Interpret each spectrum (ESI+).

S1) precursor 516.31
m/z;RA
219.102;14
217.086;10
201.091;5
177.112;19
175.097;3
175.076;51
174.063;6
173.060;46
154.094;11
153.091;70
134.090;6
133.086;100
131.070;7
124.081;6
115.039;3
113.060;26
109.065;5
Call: Small ions: 113.060 C6H9O2+, 109.065 C7H9O+. It comes off at 350 s.

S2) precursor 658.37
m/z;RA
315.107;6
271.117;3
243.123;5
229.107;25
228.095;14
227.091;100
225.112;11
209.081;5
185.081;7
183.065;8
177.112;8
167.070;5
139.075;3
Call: Unassigned. It comes off at 341 s.

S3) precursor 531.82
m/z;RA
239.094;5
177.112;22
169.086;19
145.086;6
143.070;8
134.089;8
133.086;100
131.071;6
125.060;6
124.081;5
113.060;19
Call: Small ions: 125.060 C7H9O2+, 113.060 C6H9O2+. It comes off at 345 s.

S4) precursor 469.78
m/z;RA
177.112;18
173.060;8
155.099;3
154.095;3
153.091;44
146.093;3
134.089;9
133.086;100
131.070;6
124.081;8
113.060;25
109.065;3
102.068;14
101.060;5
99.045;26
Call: Small ions: 113.060 C6H9O2+, 99.045 C5H7O2+. It comes off at 341 s.

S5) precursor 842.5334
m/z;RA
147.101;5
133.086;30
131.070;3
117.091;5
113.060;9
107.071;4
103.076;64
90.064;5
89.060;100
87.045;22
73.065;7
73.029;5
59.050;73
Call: Small ions: 103.076 C5H11O2+, 89.060 C4H9O2+, 59.050 C3H7O+. Possible markers: 89.060 (polyethylene glycol unit). It comes off at 351 s.

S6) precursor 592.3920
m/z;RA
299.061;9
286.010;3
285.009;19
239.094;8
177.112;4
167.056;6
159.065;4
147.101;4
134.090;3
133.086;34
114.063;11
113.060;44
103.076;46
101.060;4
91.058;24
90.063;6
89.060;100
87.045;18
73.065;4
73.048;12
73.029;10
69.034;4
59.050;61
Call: Small ions: 103.076 C5H11O2+, 89.060 C4H9O2+, 59.050 C3H7O+. Possible markers: 89.060 (polyethylene glycol unit). It comes off at 342 s.

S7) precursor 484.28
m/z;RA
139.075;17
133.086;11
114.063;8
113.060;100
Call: Small ions: 113.060 C6H9O2+. It comes off at 345 s.

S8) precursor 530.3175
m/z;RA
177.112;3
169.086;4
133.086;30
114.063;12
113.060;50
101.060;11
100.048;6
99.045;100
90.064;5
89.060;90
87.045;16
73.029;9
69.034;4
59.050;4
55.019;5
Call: Small ions: 113.060 C6H9O2+, 99.045 C5H7O2+, 89.060 C4H9O2+. Possible markers: 89.060 (polyethylene glycol unit). It comes off at 340 s.

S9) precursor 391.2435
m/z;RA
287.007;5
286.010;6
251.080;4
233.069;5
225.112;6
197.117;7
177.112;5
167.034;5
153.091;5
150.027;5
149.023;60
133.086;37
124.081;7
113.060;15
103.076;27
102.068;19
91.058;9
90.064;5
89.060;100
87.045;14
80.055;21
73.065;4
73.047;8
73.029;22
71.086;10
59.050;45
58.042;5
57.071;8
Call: Small ions: 103.076 C5H11O2+, 89.060 C4H9O2+, 59.050 C3H7O+. Possible markers: 89.060 (polyethylene glycol unit). It comes off at 345 s.

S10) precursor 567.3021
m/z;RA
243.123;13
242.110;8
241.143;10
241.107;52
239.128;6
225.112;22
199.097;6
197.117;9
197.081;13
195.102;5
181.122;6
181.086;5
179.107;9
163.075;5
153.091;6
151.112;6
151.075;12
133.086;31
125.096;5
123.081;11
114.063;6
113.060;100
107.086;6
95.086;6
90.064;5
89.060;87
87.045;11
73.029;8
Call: Small ions: 113.060 C6H9O2+, 89.060 C4H9O2+, 87.045 C4H7O2+. Possible markers: 89.060 (polyethylene glycol unit). It comes off at 341 s.

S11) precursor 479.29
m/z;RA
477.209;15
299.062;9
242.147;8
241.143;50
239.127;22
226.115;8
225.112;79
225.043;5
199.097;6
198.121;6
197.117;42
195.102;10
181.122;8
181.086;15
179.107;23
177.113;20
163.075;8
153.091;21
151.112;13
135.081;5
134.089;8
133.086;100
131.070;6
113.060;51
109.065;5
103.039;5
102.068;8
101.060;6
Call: Small ions: 113.060 C6H9O2+, 103.039 C4H7O3+, 101.060 C5H9O2+. It comes off at 354 s.

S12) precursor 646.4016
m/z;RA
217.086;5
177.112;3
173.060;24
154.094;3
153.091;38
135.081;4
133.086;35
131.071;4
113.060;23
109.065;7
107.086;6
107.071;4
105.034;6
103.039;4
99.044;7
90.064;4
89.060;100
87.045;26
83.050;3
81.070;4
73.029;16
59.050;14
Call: Small ions: 113.060 C6H9O2+, 89.060 C4H9O2+, 87.045 C4H7O2+. Possible markers: 89.060 (polyethylene glycol unit). It comes off at 353 s.

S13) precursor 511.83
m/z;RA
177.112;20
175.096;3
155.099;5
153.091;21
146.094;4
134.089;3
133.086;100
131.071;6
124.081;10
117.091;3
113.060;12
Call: Small ions: 131.071 C6H11O3+, 113.060 C6H9O2+. It comes off at 347 s.

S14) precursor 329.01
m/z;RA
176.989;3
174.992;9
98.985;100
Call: Unassigned. It comes off at 341 s.

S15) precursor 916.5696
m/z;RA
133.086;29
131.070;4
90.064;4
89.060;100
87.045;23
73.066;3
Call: Small ions: 89.060 C4H9O2+, 87.045 C4H7O2+. Possible markers: 89.060 (polyethylene glycol unit). It comes off at 340 s.

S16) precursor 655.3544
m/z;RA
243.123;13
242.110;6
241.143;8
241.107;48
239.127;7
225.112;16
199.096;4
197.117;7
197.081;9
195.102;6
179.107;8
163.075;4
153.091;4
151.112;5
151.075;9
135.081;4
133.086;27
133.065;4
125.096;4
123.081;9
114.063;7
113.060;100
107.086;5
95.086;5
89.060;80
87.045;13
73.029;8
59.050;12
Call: Small ions: 113.060 C6H9O2+, 89.060 C4H9O2+, 87.045 C4H7O2+. Possible markers: 89.060 (polyethylene glycol unit). It comes off at 358 s.

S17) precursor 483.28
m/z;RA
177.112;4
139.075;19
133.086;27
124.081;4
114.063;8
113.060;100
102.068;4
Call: Small ions: 113.060 C6H9O2+. It comes off at 345 s.

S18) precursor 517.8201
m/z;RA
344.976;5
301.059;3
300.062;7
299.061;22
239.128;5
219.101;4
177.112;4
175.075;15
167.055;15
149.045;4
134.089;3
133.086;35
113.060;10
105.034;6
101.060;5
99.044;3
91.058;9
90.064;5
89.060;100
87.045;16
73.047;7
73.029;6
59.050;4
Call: Small ions: 113.060 C6H9O2+, 89.060 C4H9O2+, 87.045 C4H7O2+. Possible markers: 89.060 (polyethylene glycol unit). It comes off at 341 s.

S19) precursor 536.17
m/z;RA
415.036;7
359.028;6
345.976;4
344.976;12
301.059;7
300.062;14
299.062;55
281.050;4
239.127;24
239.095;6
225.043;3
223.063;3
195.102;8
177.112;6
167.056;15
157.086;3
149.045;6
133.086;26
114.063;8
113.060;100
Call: Reads as siloxane background ion. A better scan would help confirm this. It comes off at 349 s.

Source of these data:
Sample origin: Theonella swinhoei
Acquired on: Q Exactive
Study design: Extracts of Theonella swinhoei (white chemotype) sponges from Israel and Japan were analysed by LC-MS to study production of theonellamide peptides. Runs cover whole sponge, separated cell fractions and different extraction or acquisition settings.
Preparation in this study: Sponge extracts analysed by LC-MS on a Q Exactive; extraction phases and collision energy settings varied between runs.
Project: Theonella swinhoei (white chemotype)
MassIVE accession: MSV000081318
